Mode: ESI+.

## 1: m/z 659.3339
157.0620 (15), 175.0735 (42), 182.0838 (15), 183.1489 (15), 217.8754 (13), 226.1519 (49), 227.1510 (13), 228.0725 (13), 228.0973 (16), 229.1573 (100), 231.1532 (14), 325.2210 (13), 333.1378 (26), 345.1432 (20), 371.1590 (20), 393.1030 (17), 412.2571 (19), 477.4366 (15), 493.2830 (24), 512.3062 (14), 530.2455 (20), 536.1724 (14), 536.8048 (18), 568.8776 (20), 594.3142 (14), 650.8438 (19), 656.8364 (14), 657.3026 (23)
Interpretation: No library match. No confident formula. It comes off at 186 s.

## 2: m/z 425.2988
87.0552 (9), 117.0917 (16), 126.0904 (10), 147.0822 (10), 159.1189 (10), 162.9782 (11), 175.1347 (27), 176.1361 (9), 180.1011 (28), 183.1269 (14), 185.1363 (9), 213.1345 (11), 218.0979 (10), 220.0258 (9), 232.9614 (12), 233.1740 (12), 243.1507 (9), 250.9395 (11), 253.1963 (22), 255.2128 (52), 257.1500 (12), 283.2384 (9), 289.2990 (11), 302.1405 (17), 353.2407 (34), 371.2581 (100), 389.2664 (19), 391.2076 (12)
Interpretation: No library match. No confident formula. By mass alone: 117.0917 C6H13O2+, 87.0552 C3H7N2O+. It comes off at 234 s.

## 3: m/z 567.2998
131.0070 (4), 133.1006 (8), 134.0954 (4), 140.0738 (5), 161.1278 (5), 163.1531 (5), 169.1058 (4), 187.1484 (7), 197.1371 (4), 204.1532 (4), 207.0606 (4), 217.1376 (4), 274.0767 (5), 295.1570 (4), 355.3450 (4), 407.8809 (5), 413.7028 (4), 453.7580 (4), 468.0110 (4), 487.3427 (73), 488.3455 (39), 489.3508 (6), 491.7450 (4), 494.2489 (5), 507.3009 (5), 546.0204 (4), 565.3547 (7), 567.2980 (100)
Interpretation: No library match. No confident formula. Mass differences fit SO3 to 487.3427. By mass alone: 133.1006 C10H13+. It comes off at 259 s.

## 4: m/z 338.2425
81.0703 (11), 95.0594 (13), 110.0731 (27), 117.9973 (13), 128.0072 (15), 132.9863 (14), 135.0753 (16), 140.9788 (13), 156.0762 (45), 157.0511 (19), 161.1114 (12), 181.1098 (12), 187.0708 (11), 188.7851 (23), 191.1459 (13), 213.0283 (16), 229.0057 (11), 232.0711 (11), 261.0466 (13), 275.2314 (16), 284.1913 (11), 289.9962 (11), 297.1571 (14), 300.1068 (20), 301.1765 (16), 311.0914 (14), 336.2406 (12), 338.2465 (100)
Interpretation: Best ion formula, uncertain: C18H32N3O3+. This scan alone may not settle the call. It comes off at 269 s.

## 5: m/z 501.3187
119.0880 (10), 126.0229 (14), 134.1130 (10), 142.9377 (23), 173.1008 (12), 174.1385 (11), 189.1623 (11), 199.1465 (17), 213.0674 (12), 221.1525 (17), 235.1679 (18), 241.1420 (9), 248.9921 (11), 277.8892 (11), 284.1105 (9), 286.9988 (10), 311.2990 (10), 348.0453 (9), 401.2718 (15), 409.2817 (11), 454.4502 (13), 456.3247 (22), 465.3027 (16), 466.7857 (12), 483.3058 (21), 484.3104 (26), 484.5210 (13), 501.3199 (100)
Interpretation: Best ion formula, uncertain: C30H45O6+. This scan alone may not settle the call. It comes off at 300 s.

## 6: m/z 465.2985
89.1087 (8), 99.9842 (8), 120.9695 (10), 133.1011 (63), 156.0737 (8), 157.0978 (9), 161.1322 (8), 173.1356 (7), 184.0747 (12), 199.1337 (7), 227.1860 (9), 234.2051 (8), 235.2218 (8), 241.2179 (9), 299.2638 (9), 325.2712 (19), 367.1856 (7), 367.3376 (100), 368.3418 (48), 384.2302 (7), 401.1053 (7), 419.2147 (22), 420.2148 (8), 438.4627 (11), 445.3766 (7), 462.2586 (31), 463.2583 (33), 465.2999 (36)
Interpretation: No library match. No confident formula. By mass alone: 161.1322 C12H17+, 133.1011 C10H13+. It comes off at 338 s.

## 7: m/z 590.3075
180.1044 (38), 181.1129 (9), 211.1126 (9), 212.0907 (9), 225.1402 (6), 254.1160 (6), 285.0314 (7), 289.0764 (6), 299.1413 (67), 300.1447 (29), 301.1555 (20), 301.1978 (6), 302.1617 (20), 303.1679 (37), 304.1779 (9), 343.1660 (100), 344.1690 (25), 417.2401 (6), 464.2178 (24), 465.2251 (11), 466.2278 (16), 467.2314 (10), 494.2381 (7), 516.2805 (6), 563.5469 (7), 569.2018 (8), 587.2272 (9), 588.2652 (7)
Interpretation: Likely formula C33H40N4O6 ([M+H]+, ion C33H41N4O6+). Class: Tetrapyrroles and derivatives. What was isolated is the M+1 isotope of that ion. (p = 0.90). It comes off at 353 s.

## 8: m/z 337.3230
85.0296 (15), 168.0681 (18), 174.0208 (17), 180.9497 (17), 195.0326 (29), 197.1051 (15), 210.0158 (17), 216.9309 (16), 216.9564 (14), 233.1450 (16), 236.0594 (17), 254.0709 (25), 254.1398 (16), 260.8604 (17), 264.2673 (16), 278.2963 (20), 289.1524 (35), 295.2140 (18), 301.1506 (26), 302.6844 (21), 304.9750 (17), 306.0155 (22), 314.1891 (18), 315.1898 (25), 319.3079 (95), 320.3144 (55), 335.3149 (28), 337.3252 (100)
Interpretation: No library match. No confident formula. By mass alone: 85.0296 C4H5O2+. It comes off at 364 s.

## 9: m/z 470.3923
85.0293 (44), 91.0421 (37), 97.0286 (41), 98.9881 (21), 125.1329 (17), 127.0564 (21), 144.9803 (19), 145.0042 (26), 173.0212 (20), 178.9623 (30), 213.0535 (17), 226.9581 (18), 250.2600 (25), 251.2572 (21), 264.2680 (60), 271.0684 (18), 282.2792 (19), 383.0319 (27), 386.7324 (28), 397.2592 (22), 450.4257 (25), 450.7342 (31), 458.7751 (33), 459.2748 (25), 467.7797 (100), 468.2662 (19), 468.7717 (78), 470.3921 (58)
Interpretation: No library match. No confident formula. By mass alone: 125.1329 C9H17+, 85.0293 C4H5O2+. It comes off at 505 s.

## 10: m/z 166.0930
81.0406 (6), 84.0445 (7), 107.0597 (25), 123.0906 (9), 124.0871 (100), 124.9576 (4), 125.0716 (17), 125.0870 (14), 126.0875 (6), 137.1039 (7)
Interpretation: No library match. No confident formula. It comes off at 630 s.

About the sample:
Sample origin: Homo sapiens
Mass spectrometer: impact
Study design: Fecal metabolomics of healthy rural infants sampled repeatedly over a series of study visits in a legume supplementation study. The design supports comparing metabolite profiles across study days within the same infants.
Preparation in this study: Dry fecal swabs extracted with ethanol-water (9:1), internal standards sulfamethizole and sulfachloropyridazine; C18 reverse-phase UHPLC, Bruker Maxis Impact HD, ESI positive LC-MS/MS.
Sample: time: day 2; method: C18 reverse phase, ESI positive, Maxis Impact HD; clinical group: healthy; extract: ethanol-water (9:1); material: feces
Project: Malawi Legume Study
